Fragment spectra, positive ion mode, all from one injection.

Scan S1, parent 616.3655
large, above 30% of base peak: 616.366 [C30H51N5NaO7+ (precursor)] | medium, 10-30%: 306.278 [C20H36NO+] | small, below 10%: 95.085 [C7H11+],81.070 [C6H9+],67.054 [C5H7+],109.101 [C8H13+],135.117 [C10H15+],121.101 [C9H13+],93.070 [C7H9+],62.060 [C2H8NO+],83.085 [C6H11+],107.085 [C8H11+],588.371 [C29H51N5NaO6+],324.289 [C20H38NO2+],69.070 [C5H9+],119.085 [C9H11+],69.978,301.188 [C16H26N2NaO2+]
Annotation: C30H51N5NaO7+; most likely C30H51N5O7 as [M+Na]+. No structure assigned. Another ion of the same compound would help confirm this. RT = 612 s

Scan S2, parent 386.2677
large, above 30% of base peak: 214.107,386.267 [C24H36NO3+ (precursor)],368.257 [C24H34NO2+],170.117 [C9H16NO2+],173.132 [C13H17+] | medium, 10-30%: 196.133 [C11H18NO2+],191.179 [C14H23+] | small, below 10%: 175.148 [C13H19+],199.148 [C15H19+],196.096 [C10H14NO3+],119.085 [C9H11+],182.117 [C10H16NO2+],95.085 [C7H11+],215.110,369.260,189.163 [C14H21+],311.187,147.116 [C11H15+]
Annotation: C24H36NO3+; most likely C24H35NO3 as [M+H]+. No structure assigned. RT = 602 s

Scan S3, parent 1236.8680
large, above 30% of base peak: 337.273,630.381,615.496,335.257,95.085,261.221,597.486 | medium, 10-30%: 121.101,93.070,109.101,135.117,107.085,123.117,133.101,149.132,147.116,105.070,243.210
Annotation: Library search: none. No formula scored well. By mass alone: 149.132 C11H17+, 147.116 C11H15+, 135.117 C10H15+, 133.101 C10H13+, 123.117 C9H15+, 121.101 C9H13+, 109.101 C8H13+, 107.085 C8H11+, 105.070 C8H9+, 95.085 C7H11+, 93.070 C7H9+. RT = 611 s

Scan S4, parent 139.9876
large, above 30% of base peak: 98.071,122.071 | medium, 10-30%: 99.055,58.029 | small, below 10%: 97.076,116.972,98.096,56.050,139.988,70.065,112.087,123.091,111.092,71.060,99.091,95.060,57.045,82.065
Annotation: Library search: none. No formula scored well. RT = 615 s

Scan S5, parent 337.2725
large, above 30% of base peak: 337.272 [C21H37O3+ (precursor)],95.085 [C7H11+],81.070 [C6H9+],69.070 [C5H9+],67.054 [C5H7+],231.955,109.101 [C8H13+] | medium, 10-30%: 57.034 [C3H5O+],83.085 [C6H11+],55.054 [C4H7+],97.101 [C7H13+],93.070 [C7H9+],123.116 [C9H15+],315.062,121.100 [C9H13+],229.959,107.085 [C8H11+],74.096
Annotation: Tentatively the lipid MG 18:2 (C21H38O4, [M+H-H2O]+). RT = 605 s

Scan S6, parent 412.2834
large, above 30% of base peak: 214.107,182.117 [C10H16NO2+],412.283 [C26H38NO3+ (precursor)] | medium, 10-30%: 394.273 [C26H36NO2+],170.117 [C9H16NO2+],213.163 [C16H21+],143.085 [C11H11+],196.096 [C10H14NO3+] | small, below 10%: 225.163 [C17H21+],231.174 [C16H23O+],196.133 [C11H18NO2+],217.194 [C16H25+],384.289 [C25H38NO2+],224.164 [C13H22NO2+],215.110,119.085 [C9H11+],201.163 [C15H21+],183.120
Annotation: Ion formula C26H38NO3+; adduct and structure open. Class: Prenol lipids. RT = 610 s

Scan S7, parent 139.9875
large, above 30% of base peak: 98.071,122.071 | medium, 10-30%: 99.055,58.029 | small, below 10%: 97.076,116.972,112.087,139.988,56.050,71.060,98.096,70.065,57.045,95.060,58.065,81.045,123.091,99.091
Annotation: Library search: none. No formula scored well. RT = 603 s

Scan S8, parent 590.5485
large, above 30% of base peak: 306.278 [C20H36NO+],308.294 [C20H38NO+],62.060 [C2H8NO+] | medium, 10-30%: 324.289 [C20H38NO2+],326.304 [C20H40NO2+],307.283 | small, below 10%: 81.070 [C6H9+],309.300,95.085 [C7H11+],67.054 [C5H7+],109.101,177.054,83.085,69.070,123.116,327.309,98.060,121.101
Annotation: C38H72NO3+; most likely C38H71NO3 as [M+H]+. No structure assigned. RT = 607 s

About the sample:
Source: Alternaria
Instrument: Q Exactive
Study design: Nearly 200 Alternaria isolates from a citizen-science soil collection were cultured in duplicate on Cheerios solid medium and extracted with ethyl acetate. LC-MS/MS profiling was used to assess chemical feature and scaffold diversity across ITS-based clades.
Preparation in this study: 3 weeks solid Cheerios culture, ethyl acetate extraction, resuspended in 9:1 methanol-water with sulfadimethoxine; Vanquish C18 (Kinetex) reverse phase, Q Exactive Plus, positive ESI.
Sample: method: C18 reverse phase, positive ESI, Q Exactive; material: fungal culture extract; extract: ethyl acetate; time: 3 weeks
Project: Chemical and Genetic Fungal Diversity
